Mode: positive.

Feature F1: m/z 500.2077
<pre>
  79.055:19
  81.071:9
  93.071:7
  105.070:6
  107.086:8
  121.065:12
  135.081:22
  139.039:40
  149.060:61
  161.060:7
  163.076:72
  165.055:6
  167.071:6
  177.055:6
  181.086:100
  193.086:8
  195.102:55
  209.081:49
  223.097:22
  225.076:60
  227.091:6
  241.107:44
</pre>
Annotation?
Formula candidates: C30H30NO6+ (100% of fragment height). Top candidate: [M+H]+ of C30H29NO6. Under C30H30NO6+: peaks explained: 241.107 C12H17O5+, 227.091 C11H15O5+, 225.076 C11H13O5+, 223.097 C12H15O4+, 209.081 C11H13O4+, 195.102 C11H15O3+, 193.086 C11H13O3+, 181.086 C10H13O3+, 177.055 C10H9O3+, 167.071 C9H11O3+, 165.055 C9H9O3+, 163.076 C10H11O2+, 161.060 C10H9O2+, 149.060 C9H9O2+, 139.039 C7H7O3+, 135.081 C9H11O+, 121.065 C8H9O+, 107.086 C8H11+, 105.070 C8H9+, 93.071 C7H9+, 81.071 C6H9+, 79.055 C6H7+. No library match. RT 294 s.

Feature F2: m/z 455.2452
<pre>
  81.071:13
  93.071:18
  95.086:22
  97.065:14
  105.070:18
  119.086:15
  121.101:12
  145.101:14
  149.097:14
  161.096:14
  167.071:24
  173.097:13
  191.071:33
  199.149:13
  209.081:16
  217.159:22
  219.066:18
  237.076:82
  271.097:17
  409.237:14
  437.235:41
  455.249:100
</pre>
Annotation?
Precursor loses H2O to 437.235. Formula candidates: C27H35O6+ (96% of fragment height). Under C27H35O6+: fragments: 437.235 C27H33O5+, 271.097 C16H15O4+, 237.076 C12H13O5+, 219.066 C12H11O4+, 217.159 C15H21O+, 209.081 C11H13O4+, 199.149 C15H19+, 191.071 C11H11O3+, 173.097 C12H13O+, 167.071 C9H11O3+, 161.096 C11H13O+, 149.097 C10H13O+, 145.101 C11H13+, 121.101 C9H13+, 119.086 C9H11+, 105.070 C8H9+, 97.065 C6H9O+, 95.086 C7H11+, 93.071 C7H9+, 81.071 C6H9+. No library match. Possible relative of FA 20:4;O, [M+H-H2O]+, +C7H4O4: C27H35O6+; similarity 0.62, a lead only. RT 300 s.

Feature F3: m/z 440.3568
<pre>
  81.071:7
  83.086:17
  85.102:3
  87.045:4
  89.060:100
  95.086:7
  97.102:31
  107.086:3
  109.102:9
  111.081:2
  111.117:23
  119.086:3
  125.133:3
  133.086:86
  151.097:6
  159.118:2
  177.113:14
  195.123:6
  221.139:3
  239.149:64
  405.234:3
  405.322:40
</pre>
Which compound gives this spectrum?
Ion C22H50NO7+, likely [M+NH4]+ of C22H46O7; structure open. RT 305 s.
Ranked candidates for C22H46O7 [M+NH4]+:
  CCCCCCCCCCC(O)COCCOCCOCCOCCOCCO: 30%
  OCCCCCCCCCCCCOCCOCCOCCOCCOCCO: 9%
  something else: 61%
Fragment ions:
  405.322 C22H45O6+ loss of H2O + NH3
  239.149 C10H23O6+
  195.123 C8H19O5+
  177.113 C8H17O4+
  151.097 C6H15O4+
  133.086 C6H13O3+
  111.117 C8H15+
  109.102 C8H13+
  97.102 C7H13+
  95.086 C7H11+
  89.060 C4H9O2+
  87.045 C4H7O2+
  83.086 C6H11+
  81.071 C6H9+

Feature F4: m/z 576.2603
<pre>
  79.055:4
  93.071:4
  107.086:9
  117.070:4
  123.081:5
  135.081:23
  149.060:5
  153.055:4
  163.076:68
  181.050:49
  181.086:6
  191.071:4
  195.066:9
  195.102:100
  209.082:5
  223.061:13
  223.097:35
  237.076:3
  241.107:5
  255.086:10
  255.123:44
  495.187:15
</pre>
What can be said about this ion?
By mass alone: 107.086 C8H11+. Formula candidates: C33H38NO8+ (95% of fragment height). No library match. RT 307 s.

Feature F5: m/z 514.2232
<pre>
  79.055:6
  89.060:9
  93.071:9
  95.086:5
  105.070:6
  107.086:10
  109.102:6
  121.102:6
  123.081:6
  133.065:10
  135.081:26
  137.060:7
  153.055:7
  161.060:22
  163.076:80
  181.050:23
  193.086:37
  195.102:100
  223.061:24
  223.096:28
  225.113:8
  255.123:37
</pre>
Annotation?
Formula candidates: C31H32NO6+ (94% of fragment height); C19H36N3O13+ (100% of fragment height). Under C31H32NO6+: assigned ions: 255.123 C13H19O5+, 225.113 C12H17O4+, 223.061 C11H11O5+, 195.102 C11H15O3+, 193.086 C11H13O3+, 181.050 C9H9O4+, 163.076 C10H11O2+, 161.060 C10H9O2+, 153.055 C8H9O3+, 137.060 C8H9O2+, 135.081 C9H11O+, 133.065 C9H9O+, 123.081 C8H11O+, 121.102 C9H13+, 109.102 C8H13+, 107.086 C8H11+, 105.070 C8H9+, 95.086 C7H11+, 93.071 C7H9+, 79.055 C6H7+. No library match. RT 309 s.

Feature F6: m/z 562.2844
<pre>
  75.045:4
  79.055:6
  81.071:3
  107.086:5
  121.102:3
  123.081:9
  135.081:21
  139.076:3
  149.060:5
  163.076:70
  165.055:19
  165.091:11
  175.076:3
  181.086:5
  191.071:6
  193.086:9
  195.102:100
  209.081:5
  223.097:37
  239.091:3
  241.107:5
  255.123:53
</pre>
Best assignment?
Tentative composition C26H44NO12+. RT 311 s.
Fragment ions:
  255.123 C13H19O5+
  241.107 C12H17O5+
  223.097 C12H15O4+
  209.081 C11H13O4+
  195.102 C11H15O3+
  193.086 C11H13O3+
  191.071 C11H11O3+
  181.086 C10H13O3+
  165.091 C10H13O2+
  165.055 C9H9O3+
  163.076 C10H11O2+
  149.060 C9H9O2+
  135.081 C9H11O+
  123.081 C8H11O+
  107.086 C8H11+
  79.055 C6H7+

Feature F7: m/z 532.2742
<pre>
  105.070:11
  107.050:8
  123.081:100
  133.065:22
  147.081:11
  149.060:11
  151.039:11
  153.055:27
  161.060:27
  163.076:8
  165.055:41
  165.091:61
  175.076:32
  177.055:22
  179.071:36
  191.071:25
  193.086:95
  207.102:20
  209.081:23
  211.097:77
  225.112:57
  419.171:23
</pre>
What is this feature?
By mass alone: 107.050 C7H7O+, 105.070 C8H9+. Formula candidates: C25H42NO11+ (100% of fragment height). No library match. RT 317 s.

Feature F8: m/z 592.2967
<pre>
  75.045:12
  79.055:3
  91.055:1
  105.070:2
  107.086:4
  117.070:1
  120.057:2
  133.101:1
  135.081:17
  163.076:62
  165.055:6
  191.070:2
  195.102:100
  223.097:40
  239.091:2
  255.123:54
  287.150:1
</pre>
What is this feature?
Tentative composition C27H46NO13+. RT 318 s.
Fragment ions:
  255.123 C13H19O5+
  223.097 C12H15O4+
  195.102 C11H15O3+
  165.055 C9H9O3+
  163.076 C10H11O2+
  135.081 C9H11O+
  107.086 C8H11+
  75.045 C3H7O2+

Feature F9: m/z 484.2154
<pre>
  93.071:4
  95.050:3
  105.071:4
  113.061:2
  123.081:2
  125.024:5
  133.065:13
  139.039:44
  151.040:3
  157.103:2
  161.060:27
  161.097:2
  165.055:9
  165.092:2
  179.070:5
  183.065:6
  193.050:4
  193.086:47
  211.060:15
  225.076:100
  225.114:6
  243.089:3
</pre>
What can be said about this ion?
Formula candidates: C27H34NO5S+ (94% of fragment height); C21H35NNaO10+ (96% of fragment height). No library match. RT 328 s.

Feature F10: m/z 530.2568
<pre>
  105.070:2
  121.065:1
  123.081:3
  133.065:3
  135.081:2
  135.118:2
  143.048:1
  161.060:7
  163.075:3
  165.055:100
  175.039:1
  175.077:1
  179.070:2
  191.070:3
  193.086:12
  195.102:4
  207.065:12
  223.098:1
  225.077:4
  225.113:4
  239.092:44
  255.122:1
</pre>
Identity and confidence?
Formula candidates: C29H40NO6S+ (95% of fragment height). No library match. RT 330 s.

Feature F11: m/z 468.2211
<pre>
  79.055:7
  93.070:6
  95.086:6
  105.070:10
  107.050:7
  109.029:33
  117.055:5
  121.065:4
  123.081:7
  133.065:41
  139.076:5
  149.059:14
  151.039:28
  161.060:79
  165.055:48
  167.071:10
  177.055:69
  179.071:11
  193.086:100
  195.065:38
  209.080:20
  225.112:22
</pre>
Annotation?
By mass alone: 105.070 C8H9+, 95.086 C7H11+, 93.070 C7H9+, 79.055 C6H7+. No formula scored well. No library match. RT 340 s.

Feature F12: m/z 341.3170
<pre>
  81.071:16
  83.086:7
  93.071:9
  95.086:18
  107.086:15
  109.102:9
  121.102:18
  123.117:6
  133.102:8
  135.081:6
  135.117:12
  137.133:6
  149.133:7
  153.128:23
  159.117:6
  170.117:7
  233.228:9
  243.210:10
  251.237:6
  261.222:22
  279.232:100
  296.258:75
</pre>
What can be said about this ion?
Ion C20H41N2O2+, likely [M+H]+ of C20H40N2O2; structure open. This scan alone may not settle the call. RT 365 s.
Fragment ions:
  296.258 C18H34NO2+ loss of C2H7N
  251.237 C17H31O+ loss of C3H10N2O
  233.228 C17H29+ loss of C3H12N2O2
  170.117 C9H16NO2+ loss of C11H25N
  159.117 C12H15+ loss of C8H26N2O2
  153.128 C10H17O+ loss of C10H24N2O
  149.133 C11H17+ loss of C9H24N2O2
  137.133 C10H17+
  135.117 C10H15+
  135.081 C9H11O+
  133.102 C10H13+
  123.117 C9H15+
  121.102 C9H13+
  109.102 C8H13+
  107.086 C8H11+
  95.086 C7H11+
  93.071 C7H9+
  83.086 C6H11+
  81.071 C6H9+

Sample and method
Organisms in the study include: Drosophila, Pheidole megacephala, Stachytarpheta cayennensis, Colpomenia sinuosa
Acquired on: Q Exactive
Latitude and longitude as deposited: 21.59 N, 157.96 W
Material: seawater dissolved organic matter
Extract: methanol (100%)
Method: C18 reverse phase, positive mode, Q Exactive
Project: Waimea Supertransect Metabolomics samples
